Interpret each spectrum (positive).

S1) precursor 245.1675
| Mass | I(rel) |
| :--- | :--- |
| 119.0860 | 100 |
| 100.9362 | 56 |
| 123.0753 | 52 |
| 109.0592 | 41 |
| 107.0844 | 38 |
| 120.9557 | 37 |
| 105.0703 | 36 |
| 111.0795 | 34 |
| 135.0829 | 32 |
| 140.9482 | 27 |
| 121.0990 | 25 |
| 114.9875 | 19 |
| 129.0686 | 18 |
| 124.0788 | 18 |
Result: Unknown. RT = 10.7 min

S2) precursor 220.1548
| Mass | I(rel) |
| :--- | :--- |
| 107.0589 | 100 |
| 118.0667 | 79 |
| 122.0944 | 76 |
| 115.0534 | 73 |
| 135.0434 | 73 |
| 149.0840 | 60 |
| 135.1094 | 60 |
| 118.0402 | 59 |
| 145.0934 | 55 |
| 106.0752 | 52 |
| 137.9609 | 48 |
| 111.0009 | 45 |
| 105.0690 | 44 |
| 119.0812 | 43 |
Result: Not annotated. RT = 10.6 min

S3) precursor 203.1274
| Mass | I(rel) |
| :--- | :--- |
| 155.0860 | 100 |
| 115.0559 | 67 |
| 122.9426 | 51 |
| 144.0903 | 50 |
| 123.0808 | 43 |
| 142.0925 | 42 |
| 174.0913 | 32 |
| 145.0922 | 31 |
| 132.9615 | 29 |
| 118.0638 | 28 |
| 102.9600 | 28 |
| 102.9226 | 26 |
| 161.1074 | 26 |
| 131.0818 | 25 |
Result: Small ions: 161.1074 C10H13N2+, 131.0818 C5H11N2O2+. RT = 10.5 min

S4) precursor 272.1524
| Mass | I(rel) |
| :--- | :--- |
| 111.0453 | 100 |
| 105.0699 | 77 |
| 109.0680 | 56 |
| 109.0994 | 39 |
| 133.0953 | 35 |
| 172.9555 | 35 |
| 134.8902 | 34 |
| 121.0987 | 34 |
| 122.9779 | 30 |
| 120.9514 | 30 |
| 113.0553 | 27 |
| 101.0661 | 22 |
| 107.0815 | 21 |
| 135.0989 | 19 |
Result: Small ions: 105.0699 C8H9+. RT = 11.5 min

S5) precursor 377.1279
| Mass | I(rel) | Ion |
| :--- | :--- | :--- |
| 284.1260 | 100 | C15H16N4O2+• |
| 312.1586 | 37 | C17H20N4O2+• |
| 283.1226 | 26 |  |
| 255.1183 | 24 |  |
| 285.1329 | 19 |  |
| 269.1021 | 15 | C14H13N4O2+ |
| 256.0993 | 13 |  |
| 331.0927 | 11 |  |
| 241.0683 | 11 | C15H13OS+ |
| 136.0485 | 11 |  |
| 136.0703 | 10 |  |
| 228.0963 | 9 |  |
| 166.0915 | 9 |  |
| 320.0664 | 9 |  |
Result: Best ion formula, uncertain: C17H21N4O4S+. RT = 10.5 min

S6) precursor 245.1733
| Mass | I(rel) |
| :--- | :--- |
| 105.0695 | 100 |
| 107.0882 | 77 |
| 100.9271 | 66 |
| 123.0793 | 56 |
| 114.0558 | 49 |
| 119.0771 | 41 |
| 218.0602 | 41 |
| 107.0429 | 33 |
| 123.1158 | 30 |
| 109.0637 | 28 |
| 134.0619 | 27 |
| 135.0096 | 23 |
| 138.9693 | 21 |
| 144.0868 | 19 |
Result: Not annotated. RT = 10.9 min

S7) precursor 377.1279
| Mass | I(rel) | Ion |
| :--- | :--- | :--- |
| 284.1261 | 100 | C15H16N4O2+• |
| 283.1127 | 37 | C13H19N2O3S+ (C4H2N2O lost) |
| 285.1286 | 32 |  |
| 255.1190 | 30 |  |
| 312.1596 | 19 | C17H20N4O2+• |
| 166.0932 | 16 |  |
| 226.0866 | 14 |  |
| 123.0639 | 13 |  |
| 234.1793 | 13 |  |
| 212.0737 | 11 | C10H14NO2S+ |
| 127.9648 | 11 |  |
| 106.0791 | 10 |  |
| 185.0650 | 10 |  |
| 241.0972 | 10 |  |
Result: Ion C17H21N4O4S+, likely [M+H]+ of C17H20N4O4S; structure open. RT = 10.1 min

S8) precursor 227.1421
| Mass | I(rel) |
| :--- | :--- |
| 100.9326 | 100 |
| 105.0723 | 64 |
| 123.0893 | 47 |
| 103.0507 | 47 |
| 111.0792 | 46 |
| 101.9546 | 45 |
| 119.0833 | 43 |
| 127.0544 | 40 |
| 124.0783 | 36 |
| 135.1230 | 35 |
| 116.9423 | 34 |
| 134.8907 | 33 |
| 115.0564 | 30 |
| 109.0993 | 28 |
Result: Small ions: 127.0544 C10H7+. RT = 10.7 min

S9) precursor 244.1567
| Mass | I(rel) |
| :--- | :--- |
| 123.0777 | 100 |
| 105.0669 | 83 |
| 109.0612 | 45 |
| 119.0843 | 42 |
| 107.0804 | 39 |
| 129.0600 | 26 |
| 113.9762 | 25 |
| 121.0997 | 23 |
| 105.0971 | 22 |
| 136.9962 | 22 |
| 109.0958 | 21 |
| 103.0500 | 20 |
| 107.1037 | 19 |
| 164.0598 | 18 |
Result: Unassigned. RT = 10.2 min

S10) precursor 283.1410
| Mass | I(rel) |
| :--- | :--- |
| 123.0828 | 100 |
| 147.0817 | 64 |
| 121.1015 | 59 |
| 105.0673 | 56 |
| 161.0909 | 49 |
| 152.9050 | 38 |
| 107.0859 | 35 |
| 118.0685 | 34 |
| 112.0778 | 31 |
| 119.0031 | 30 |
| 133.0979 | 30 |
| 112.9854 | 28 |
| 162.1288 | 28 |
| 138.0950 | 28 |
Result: Small ions: 121.1015 C9H13+, 107.0859 C8H11+. RT = 11.3 min

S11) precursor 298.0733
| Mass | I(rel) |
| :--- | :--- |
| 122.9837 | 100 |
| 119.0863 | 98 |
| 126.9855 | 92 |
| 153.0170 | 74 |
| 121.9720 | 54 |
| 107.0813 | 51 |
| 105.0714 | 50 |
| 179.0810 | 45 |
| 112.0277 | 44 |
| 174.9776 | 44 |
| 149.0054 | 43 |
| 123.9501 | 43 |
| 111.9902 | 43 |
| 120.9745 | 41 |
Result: Small ions: 119.0863 C9H11+. RT = 10.6 min

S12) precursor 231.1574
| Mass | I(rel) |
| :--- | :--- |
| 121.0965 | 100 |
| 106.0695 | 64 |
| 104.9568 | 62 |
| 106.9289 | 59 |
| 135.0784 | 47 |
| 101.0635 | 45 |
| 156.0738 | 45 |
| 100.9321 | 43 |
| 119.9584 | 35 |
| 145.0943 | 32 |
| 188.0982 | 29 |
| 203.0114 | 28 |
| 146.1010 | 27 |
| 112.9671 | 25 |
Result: Not annotated. RT = 11.0 min

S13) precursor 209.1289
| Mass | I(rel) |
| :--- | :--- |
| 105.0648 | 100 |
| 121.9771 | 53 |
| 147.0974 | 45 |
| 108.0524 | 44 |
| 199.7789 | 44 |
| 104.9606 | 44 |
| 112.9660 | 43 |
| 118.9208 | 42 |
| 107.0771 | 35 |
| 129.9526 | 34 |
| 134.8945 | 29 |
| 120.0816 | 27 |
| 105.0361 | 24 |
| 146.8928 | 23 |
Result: Small ions: 120.0816 C8H10N+. Often a marker: 120.0816 (phenylalanine immonium); isomers are possible. RT = 10.8 min

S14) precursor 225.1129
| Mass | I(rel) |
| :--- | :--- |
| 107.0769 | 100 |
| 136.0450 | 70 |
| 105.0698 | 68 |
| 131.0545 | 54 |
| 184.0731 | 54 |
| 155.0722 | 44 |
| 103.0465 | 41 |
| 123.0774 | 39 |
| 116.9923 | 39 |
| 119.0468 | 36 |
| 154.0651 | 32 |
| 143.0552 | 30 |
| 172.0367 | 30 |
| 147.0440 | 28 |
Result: Small ions: 105.0698 C8H9+. RT = 10.7 min

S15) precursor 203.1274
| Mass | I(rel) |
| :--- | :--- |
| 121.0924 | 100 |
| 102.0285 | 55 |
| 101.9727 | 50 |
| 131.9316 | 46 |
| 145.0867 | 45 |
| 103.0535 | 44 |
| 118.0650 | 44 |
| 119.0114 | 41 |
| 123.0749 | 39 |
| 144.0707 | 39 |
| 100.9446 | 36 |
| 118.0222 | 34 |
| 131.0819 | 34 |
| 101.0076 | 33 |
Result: Small ions: 145.0867 C7H13O3+, 131.0819 C5H11N2O2+, 118.0650 C8H8N+. RT = 11.0 min

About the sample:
Listed for the study as a whole: rat, mouse
MS platform: 6530 QTOF/MS
Preparation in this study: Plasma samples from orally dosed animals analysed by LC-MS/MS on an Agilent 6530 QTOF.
Sample metadata: material: plasma
Dataset: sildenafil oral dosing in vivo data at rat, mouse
Keywords: sildenafil, in vivo, oral dosing, rat, mouse
